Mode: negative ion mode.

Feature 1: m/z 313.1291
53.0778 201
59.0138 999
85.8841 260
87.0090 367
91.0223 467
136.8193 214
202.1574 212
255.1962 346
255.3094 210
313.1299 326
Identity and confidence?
Ion formula probably C15H21O7-. Another ion of the same compound would help confirm this. The spectrum may be mixed. RT 14.8 min. CE 30.

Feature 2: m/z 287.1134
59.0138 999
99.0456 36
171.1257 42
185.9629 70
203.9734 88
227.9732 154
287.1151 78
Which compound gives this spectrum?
Ion formula probably C13H19O7-. Confidence 0.56. The spectrum may be mixed. RT 14.8 min. CE 30.
Peak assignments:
m/z 59.0138 C2H3O2-
m/z 287.1151 precursor

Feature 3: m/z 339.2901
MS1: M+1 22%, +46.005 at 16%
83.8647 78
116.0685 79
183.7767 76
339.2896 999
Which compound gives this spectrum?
Ion formula probably C21H39O3-. RT 14.8 min. CE 30.

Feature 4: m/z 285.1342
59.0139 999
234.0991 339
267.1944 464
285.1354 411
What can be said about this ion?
The ion is C14H21O6-. This scan alone may not settle the call. Confidence 0.90. The spectrum may be mixed. RT 14.8 min. CE 30.
Peak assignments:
m/z 59.0139 C2H3O2-
m/z 285.1354 precursor

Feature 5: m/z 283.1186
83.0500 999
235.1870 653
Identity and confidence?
The ion is C14H19O6-. This scan alone may not settle the call. Confidence 0.96. The spectrum may be mixed. RT 14.8 min. CE 30.
Peak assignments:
m/z 83.0500 C5H7O-

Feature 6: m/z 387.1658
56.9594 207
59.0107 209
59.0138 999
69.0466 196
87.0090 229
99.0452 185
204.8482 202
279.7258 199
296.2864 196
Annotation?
Ion formula probably C18H27O9-. This scan alone may not settle the call. Confidence 0.90. The spectrum may be mixed. RT 14.8 min. CE 30.
Peak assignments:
m/z 59.0138 C2H3O2-
m/z 87.0090 C3H3O3-
m/z 99.0452 C5H7O2-

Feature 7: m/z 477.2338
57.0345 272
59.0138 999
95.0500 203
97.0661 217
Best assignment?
The ion is C22H37O11-. This scan alone may not settle the call. Confidence 0.94. The spectrum may be mixed. RT 14.8 min. CE 30.
Peak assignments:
m/z 57.0345 C3H5O-
m/z 59.0138 C2H3O2-
m/z 95.0500 C6H7O-
m/z 97.0661 C6H9O-

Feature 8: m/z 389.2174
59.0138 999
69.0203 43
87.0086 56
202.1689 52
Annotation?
Ion formula probably C19H33O8-. Confidence 0.85. The spectrum may be mixed. RT 14.8 min. CE 30.
Peak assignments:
m/z 59.0138 C2H3O2-
m/z 87.0086 C3H3O3-

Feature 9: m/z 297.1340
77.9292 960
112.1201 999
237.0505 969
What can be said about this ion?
Ion formula probably C15H21O6-. This scan alone may not settle the call. The spectrum may be mixed. RT 14.8 min. CE 30.

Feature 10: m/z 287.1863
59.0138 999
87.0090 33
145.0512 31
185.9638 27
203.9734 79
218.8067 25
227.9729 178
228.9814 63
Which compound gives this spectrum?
Ion formula probably C15H27O5-. Another ion of the same compound would help confirm this. Confidence 0.79. The spectrum may be mixed. RT 14.9 min. CE 30.
Peak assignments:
m/z 59.0138 C2H3O2-

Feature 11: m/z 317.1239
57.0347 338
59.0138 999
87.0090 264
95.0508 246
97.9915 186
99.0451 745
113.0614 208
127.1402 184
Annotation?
Ion formula probably C14H21O8-. Confidence 0.57. The spectrum may be mixed. RT 14.9 min. CE 30.
Peak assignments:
m/z 57.0347 C3H5O-
m/z 59.0138 C2H3O2-
m/z 87.0090 C3H3O3-
m/z 95.0508 C6H7O-
m/z 99.0451 C5H7O2-
m/z 113.0614 C6H9O2-

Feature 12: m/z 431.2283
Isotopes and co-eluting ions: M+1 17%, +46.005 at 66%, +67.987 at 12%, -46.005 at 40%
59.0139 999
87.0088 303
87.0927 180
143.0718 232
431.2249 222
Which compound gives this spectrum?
Ion formula probably C21H35O9-. Confidence 0.68. RT 14.9 min. CE 30.
Peak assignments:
m/z 59.0139 C2H3O2-
m/z 87.0088 C3H3O3-
m/z 143.0718 C7H11O3-
m/z 431.2249 precursor

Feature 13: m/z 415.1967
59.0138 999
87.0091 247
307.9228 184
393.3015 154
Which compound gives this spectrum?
Ion formula probably C20H31O9-. Confidence 0.78. The spectrum may be mixed. RT 14.8 min. CE 30.
Peak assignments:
m/z 59.0138 C2H3O2-
m/z 87.0091 C3H3O3-

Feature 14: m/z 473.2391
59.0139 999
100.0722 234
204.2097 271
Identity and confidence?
Ion formula probably C23H37O10-. This scan alone may not settle the call. Confidence 0.72. The spectrum may be mixed. RT 14.8 min. CE 30.
Peak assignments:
m/z 59.0139 C2H3O2-

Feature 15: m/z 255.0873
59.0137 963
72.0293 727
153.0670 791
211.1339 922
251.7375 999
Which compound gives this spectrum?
Ion formula probably C12H15O6-. This scan alone may not settle the call. The spectrum may be mixed. RT 14.8 min. CE 30.

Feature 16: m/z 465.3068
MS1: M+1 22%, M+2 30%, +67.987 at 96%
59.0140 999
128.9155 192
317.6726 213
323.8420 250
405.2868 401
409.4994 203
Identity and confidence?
Precursor loses C2H4O2 to 405.2868. Tentative formulas, best first: C23H45O9- (47% of fragment height). RT 14.9 min. CE 30.

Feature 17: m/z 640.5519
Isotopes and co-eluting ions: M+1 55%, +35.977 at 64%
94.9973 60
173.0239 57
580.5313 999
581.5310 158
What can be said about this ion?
Likely the lipid Cer 36:1;O3 (C36H71NO4, [M+CH3COO]-). Confidence 0.85. RT 14.9 min. CE 30.
Peak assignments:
m/z 580.5313 C36H70NO4- (loss of C2H4O2)

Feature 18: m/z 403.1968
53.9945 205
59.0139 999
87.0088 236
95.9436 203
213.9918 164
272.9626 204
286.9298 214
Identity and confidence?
The ion is C19H31O9-. This scan alone may not settle the call. Confidence 0.94. The spectrum may be mixed. RT 14.9 min. CE 30.
Peak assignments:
m/z 59.0139 C2H3O2-
m/z 87.0088 C3H3O3-

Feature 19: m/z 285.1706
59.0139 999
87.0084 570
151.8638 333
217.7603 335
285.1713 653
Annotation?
Ion formula probably C15H25O5-. Confidence 0.87. The spectrum may be mixed. RT 14.8 min. CE 30.
Peak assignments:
m/z 59.0139 C2H3O2-
m/z 87.0084 C3H3O3-
m/z 285.1713 precursor

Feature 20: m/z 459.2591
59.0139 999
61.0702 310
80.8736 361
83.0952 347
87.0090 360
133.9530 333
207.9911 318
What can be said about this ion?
Ion formula probably C23H39O9-. This scan alone may not settle the call. Some main peaks are unassigned, so the spectrum may be mixed. The spectrum may be mixed. RT 14.8 min. CE 30.

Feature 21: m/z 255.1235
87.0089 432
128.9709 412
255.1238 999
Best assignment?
The ion is C13H19O5-. This scan alone may not settle the call. Confidence 0.98. The spectrum may be mixed. RT 14.9 min. CE 30.
Peak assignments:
m/z 87.0089 C3H3O3-
m/z 255.1238 precursor

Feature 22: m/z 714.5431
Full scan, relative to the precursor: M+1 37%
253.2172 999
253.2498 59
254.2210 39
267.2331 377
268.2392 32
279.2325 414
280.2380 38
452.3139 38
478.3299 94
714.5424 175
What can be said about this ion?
Likely formula C40H78NO7P ([M-H]-, ion C40H77NO7P-). Class: Glycerophospholipids. Confidence 0.99. RT 14.8 min. CE 30.
Peak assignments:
m/z 253.2172 C16H29O2-
m/z 267.2331 C17H31O2-
m/z 279.2325 C18H31O2-
m/z 478.3299 C24H49NO6P-
m/z 714.5424 precursor

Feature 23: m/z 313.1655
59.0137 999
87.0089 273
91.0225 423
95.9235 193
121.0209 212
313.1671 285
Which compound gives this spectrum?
Ion formula probably C16H25O6-. This scan alone may not settle the call. Confidence 0.88. The spectrum may be mixed. RT 14.9 min. CE 30.
Peak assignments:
m/z 59.0137 C2H3O2-
m/z 87.0089 C3H3O3-
m/z 313.1671 precursor

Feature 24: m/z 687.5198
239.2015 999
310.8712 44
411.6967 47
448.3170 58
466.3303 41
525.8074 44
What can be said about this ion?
Tentative formulas, best first: C42H71O7- (58% of fragment height). The first would be C42H72O7 as [M-H]-. RT 14.8 min. CE 30.

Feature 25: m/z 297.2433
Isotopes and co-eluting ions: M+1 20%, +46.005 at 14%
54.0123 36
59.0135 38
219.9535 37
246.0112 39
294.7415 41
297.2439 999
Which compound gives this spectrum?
Likely formula C18H34O3 ([M-H]-, ion C18H33O3-). RT 14.8 min. CE 30.

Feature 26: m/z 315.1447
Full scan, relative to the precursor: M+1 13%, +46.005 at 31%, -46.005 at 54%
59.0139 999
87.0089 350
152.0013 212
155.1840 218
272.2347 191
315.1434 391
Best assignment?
Ion formula probably C15H23O7-. Confidence 0.53. RT 14.8 min. CE 30.
Peak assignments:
m/z 59.0139 C2H3O2-
m/z 87.0089 C3H3O3-
m/z 315.1434 precursor

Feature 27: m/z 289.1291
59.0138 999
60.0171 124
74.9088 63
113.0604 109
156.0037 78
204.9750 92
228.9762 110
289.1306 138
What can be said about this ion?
The ion is C13H21O7-. This scan alone may not settle the call. Confidence 0.93. The spectrum may be mixed. RT 14.9 min. CE 30.
Peak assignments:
m/z 59.0138 C2H3O2-
m/z 113.0604 C6H9O2-
m/z 289.1306 precursor

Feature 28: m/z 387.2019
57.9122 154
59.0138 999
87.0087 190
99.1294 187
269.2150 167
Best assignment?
Ion formula probably C19H31O8-. Confidence 0.90. The spectrum may be mixed. RT 14.9 min. CE 30.
Peak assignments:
m/z 59.0138 C2H3O2-
m/z 87.0087 C3H3O3-

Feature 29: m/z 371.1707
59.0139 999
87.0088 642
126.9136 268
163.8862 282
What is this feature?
Ion formula probably C18H27O8-. Confidence 0.74. The spectrum may be mixed. RT 14.9 min. CE 30.
Peak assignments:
m/z 59.0139 C2H3O2-
m/z 87.0088 C3H3O3-

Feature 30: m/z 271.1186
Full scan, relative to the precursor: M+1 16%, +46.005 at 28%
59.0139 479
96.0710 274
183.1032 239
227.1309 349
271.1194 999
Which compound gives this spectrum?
The ion is C13H19O6-. This scan alone may not settle the call. Confidence 0.95. RT 14.9 min. CE 30.
Peak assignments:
m/z 59.0139 C2H3O2-
m/z 183.1032 C10H15O3- (loss of C3H4O3)
m/z 271.1194 precursor

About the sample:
Source: Caenorhabditis elegans
Mass spectrometer: Thermo Orbitrap ID-X Tribrid
Preparation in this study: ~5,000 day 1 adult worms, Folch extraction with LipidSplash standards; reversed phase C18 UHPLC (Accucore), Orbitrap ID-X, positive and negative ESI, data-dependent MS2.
This injection: method: negative mode lipidomics, C18; material: whole worms (day 1 adults); medium: NGM plates with OP50, 51 mM NaCl; genotype: wild type; time: day 1 adult
Data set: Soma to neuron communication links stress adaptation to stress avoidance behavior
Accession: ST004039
